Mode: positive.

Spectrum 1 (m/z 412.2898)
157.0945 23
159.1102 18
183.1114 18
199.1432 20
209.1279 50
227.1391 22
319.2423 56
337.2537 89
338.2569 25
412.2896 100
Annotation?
Ion formula probably C19H42NO8+. This spectrum alone may not be enough to confirm it. Much of the strong signal is not assigned to this ion. Retention time: 551 s. Energy setting: 15.

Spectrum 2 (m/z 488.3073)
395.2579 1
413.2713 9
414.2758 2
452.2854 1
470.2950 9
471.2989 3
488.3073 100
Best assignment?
Losses from the precursor: H2O to 470.2950, 2 H2O to 452.2854, C2H5NO2 to 413.2713. Retention time: 550 s. Energy setting: 15.

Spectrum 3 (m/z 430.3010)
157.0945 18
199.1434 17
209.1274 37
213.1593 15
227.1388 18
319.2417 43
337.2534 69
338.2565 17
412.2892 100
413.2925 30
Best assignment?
Losses from the precursor: H2O to 412.2892. Retention time: 551 s. Energy setting: 15.

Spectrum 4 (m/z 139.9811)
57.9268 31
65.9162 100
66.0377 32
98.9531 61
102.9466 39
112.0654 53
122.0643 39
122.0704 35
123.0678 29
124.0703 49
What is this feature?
Likely inorganic or metal-containing ion. A better scan would help confirm this. Confidence 0.77. Retention time: 785 s. Energy setting: 15.

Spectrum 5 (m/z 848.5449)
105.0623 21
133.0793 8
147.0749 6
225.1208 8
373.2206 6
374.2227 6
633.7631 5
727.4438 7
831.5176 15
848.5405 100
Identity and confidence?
Losses from the precursor: NH3 to 831.5176. Retention time: 713 s. Energy setting: 15.

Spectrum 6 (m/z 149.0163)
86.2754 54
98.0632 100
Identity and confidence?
Ion formula probably C8H6OP+. May be an in-source fragment. Retention time: 725 s. Energy setting: 15.

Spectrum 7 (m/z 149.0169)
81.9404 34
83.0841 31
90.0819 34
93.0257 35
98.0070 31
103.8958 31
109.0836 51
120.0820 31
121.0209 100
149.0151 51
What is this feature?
Losses from the precursor: CO to 121.0209. Retention time: 618 s. Energy setting: 15.

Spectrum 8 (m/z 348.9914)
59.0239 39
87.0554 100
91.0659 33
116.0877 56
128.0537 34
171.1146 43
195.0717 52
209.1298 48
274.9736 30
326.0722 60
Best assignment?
No confident match or formula. Retention time: 625 s. Energy setting: 15.

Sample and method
MS platform: Waters SYNAPT G2-S
